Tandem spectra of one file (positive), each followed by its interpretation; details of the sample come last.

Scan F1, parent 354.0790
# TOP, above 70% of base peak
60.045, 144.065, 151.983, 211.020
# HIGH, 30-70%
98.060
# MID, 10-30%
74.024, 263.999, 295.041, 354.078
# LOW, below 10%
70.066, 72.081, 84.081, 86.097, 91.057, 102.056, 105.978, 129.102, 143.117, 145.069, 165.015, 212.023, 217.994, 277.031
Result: Fragments with one fitting formula: 144.065 C6H10NO3+, 98.060 C5H8NO+, 86.097 C5H12N+, 74.024 C2H4NO2+, 70.066 C4H8N+, 60.045 C2H6NO+. Candidate ion formulas, none certain: C11H20N3O6S2+ (88% of fragment height). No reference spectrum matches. Elutes at 8.3 min.

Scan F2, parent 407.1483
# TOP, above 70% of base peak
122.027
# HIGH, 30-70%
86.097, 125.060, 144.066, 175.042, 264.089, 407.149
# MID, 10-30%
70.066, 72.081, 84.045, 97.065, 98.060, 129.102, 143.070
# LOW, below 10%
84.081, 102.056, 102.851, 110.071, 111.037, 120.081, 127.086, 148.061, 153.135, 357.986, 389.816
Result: Fragments with one fitting formula: 148.061 C5H10NO4+, 144.066 C6H10NO3+, 143.070 C7H11O3+, 129.102 C6H13N2O+, 125.060 C7H9O2+, 110.071 C5H8N3+, 102.056 C4H8NO2+, 98.060 C5H8NO+, 97.065 C6H9O+, 86.097 C5H12N+, 84.081 C5H10N+, 84.045 C4H6NO+, 72.081 C4H10N+, 70.066 C4H8N+. No formula scored well. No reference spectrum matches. Elutes at 8.7 min.

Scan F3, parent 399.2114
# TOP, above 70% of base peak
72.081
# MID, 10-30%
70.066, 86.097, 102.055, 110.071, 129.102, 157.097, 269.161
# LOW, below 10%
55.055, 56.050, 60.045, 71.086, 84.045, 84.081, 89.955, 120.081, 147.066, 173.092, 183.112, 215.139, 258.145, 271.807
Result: Fragments with one fitting formula: 157.097 C7H13N2O2+, 147.066 C6H11O4+, 129.102 C6H13N2O+, 120.081 C8H10N+, 110.071 C5H8N3+, 102.055 C4H8NO2+, 86.097 C5H12N+, 84.081 C5H10N+, 72.081 C4H10N+, 71.086 C5H11+, 70.066 C4H8N+. No formula scored well. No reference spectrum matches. Elutes at 8.8 min.

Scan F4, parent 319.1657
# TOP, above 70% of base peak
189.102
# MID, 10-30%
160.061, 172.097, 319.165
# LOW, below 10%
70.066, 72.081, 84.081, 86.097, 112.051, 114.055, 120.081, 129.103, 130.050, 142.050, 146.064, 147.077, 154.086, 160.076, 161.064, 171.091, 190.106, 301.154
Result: Candidate ion formulas, none certain: C17H23N2O4+ (82% of fragment height). If right, neutral C17H22N2O4, [M+H]+. Under C17H23N2O4+: fragments: 301.154 C17H21N2O3+, 189.102 C11H13N2O+, 172.097 C8H14NO3+, 160.076 C10H10NO+, 160.061 C6H10NO4+, 120.081 C8H10N+, 86.097 C5H12N+, 70.066 C4H8N+. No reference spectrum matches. Elutes at 7.9 min.

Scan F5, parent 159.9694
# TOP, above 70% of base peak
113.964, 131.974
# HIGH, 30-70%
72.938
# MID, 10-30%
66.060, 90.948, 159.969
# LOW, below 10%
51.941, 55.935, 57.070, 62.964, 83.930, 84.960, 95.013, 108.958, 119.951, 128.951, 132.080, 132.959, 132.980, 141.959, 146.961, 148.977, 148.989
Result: Reads as inorganic or metal-containing ion. Elutes at 8.8 min.

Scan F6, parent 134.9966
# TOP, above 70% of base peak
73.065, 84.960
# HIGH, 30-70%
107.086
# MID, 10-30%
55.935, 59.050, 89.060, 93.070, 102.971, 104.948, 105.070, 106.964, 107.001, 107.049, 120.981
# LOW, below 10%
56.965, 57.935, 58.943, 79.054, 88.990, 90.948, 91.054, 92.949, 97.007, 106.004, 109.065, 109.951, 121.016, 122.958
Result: Reads as metal adduct ion. Elutes at 8.5 min.

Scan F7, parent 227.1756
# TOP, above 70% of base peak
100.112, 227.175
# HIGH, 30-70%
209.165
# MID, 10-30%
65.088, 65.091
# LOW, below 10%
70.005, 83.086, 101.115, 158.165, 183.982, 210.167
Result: [M+H]+ of C12H22N2O2; best candidate, uncertain: 1,8-diazacyclotetradecane-2,7-dione, O=C1CCCCC(=O)NCCCCCCN1. Elutes at 9.0 min.
Assigned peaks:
  100.112: C6H14N+
  209.165: C12H21N2O+ (H2O lost)
  227.175: C12H23N2O2+ precursor
Candidates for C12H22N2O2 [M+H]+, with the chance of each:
  1,8-diazacyclotetradecane-2,7-dione, O=C1CCCCC(=O)NCCCCCCN1 0.61
  something else 0.39

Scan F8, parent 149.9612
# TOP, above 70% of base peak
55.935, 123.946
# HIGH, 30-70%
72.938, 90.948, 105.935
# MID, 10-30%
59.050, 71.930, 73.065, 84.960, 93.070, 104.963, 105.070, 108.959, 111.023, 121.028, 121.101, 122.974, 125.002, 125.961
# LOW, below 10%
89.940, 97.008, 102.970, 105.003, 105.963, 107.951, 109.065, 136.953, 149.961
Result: Reads as inorganic or metal-containing ion. Elutes at 8.2 min.

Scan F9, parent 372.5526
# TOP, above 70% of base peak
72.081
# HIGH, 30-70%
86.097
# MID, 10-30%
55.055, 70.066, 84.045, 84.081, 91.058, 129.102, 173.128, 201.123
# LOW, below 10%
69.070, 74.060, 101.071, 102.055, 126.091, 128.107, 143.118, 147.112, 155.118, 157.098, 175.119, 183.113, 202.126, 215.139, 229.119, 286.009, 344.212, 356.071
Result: Fragments with one fitting formula: 129.102 C6H13N2O+, 128.107 C7H14NO+, 126.091 C7H12NO+, 102.055 C4H8NO2+, 101.071 C4H9N2O+, 86.097 C5H12N+, 84.081 C5H10N+, 84.045 C4H6NO+, 74.060 C3H8NO+, 72.081 C4H10N+, 70.066 C4H8N+, 55.055 C4H7+. No formula scored well. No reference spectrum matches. Elutes at 8.9 min.

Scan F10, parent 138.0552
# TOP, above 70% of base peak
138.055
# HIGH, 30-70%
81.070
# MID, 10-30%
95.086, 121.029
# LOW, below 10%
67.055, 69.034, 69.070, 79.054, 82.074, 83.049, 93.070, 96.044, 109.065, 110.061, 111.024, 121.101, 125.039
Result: Ion formula probably C7H8NO2+. Elutes at 8.8 min.

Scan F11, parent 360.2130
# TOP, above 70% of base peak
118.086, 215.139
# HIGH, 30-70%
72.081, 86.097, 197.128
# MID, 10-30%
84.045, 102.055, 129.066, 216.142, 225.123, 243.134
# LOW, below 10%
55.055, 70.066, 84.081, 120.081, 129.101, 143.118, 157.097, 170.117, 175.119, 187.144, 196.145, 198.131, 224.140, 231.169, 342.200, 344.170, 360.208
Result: Tentatively Glu-Ile-Val, CCC(C)C(NC(=O)C(N)CCC(=O)O)C(=O)NC(C(=O)O)C(C)C or a related isomer (C16H29N3O6, [M+H]+). Class: Polypeptides. Elutes at 8.6 min.
Assigned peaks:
  70.066: C4H8N+
  72.081: C4H10N+
  84.045: C4H6NO+
  84.081: C5H10N+
  86.097: C5H12N+
  102.055: C4H8NO2+
  118.086: C5H12NO2+
  120.081: C8H10N+
  129.066: C5H9N2O2+
  143.118: C7H15N2O+
  170.117: C9H16NO2+
  187.144: C9H19N2O2+
  196.145: C10H18N3O+
  197.128: C10H17N2O2+
  215.139: C10H19N2O3+
  225.123: C11H17N2O3+
  243.134: C11H19N2O4+
Candidates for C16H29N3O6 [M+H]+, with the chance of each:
  Glu-Ile-Val, CCC(C)C(NC(=O)C(N)CCC(=O)O)C(=O)NC(C(=O)O)C(C)C 0.34
  Glu-Leu-Val, CC(C)CC(NC(=O)C(N)CCC(=O)O)C(=O)NC(C(=O)O)C(C)C 0.09
  something else 0.57

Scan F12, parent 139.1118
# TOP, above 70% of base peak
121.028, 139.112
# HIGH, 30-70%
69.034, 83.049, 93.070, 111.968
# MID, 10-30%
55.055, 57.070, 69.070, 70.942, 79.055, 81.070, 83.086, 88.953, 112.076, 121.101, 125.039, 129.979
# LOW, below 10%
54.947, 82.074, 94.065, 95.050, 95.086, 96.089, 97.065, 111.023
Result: Composition C9H15O+; not identified further. Elutes at 8.7 min.
Assigned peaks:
  55.055: C4H7+ (C5H8O lost)
  57.070: C4H9+ (C5H6O lost)
  69.034: C4H5O+ (C5H10 lost)
  69.070: C5H9+ (C4H6O lost)
  79.055: C6H7+ (C3H8O lost)
  81.070: C6H9+ (C3H6O lost)
  83.049: C5H7O+ (C4H8 lost)
  83.086: C6H11+ (C3H4O lost)
  93.070: C7H9+ (C2H6O lost)
  95.050: C6H7O+ (C3H8 lost)
  95.086: C7H11+ (C2H4O lost)
  97.065: C6H9O+ (C3H6 lost)
  121.101: C9H13+ (H2O lost)
  139.112: C9H15O+ precursor

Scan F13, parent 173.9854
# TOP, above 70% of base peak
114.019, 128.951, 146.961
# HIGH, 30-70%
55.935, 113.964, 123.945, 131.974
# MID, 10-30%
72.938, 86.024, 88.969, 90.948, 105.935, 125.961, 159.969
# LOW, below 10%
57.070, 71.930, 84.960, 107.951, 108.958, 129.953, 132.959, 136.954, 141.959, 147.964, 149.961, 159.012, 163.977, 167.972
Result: Reads as inorganic or metal-containing ion. Elutes at 8.6 min.

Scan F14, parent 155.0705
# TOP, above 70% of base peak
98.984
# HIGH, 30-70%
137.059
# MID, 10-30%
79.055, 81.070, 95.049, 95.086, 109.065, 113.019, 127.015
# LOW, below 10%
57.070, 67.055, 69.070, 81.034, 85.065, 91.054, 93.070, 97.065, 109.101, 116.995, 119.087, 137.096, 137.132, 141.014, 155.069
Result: Composition C8H11O3+; not identified further. Some main peaks are unassigned, so the spectrum may be mixed. Elutes at 9.0 min.

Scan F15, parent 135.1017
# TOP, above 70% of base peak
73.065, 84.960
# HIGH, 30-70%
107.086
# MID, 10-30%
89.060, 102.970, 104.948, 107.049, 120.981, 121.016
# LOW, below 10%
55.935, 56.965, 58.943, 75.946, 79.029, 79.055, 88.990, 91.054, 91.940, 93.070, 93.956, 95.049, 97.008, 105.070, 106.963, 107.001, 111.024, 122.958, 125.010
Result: Composition C6H15O3+; not identified further. Some main peaks are unassigned, so the spectrum may be mixed. Elutes at 8.8 min.

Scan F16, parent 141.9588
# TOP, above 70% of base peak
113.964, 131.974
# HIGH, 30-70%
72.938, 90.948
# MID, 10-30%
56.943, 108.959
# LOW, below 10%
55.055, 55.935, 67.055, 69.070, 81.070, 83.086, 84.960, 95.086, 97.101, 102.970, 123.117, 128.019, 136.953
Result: Reads as inorganic or metal-containing ion. Elutes at 8.1 min.

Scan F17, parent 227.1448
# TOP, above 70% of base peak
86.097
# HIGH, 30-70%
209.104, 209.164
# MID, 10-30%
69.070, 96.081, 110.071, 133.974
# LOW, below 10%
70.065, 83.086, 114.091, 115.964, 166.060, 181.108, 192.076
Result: Fragments with one fitting formula: 83.086 C6H11+, 69.070 C5H9+. No formula scored well. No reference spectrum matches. Elutes at 8.0 min.

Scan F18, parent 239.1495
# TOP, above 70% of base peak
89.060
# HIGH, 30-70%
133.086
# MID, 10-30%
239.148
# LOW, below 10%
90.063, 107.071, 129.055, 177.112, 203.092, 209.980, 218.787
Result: [M+H]+ of C10H22O6, probably pentaethylene glycol, OCCOCCOCCOCCOCCO. Class: Organooxygen compounds. Elutes at 8.5 min.
Assigned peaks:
  89.060: C4H9O2+ (*CCOCCO)
  107.071: C4H11O3+ (*OCCOCCO)
  133.086: C6H13O3+ (*CCOCCOCCO)
  177.112: C8H17O4+ (*CCOCCOCCOCCO)
  239.148: C10H23O6+ precursor
Candidates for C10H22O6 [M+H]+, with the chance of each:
  pentaethylene glycol, OCCOCCOCCOCCOCCO 0.88
  something else 0.12

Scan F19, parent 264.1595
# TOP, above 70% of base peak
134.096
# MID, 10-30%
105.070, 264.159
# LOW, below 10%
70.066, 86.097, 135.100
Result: Ion formula probably C15H22NO3+. Elutes at 8.4 min.
Assigned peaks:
  105.070: C8H9+
  134.096: C9H12N+
  264.159: C15H22NO3+ precursor

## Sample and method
Species: Pavona decussata
Acquired on: ThermoTM Q-ExactiveTM mass spectrometer
Preparation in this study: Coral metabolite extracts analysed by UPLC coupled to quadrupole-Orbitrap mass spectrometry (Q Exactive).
Run details: material: coral
Dataset: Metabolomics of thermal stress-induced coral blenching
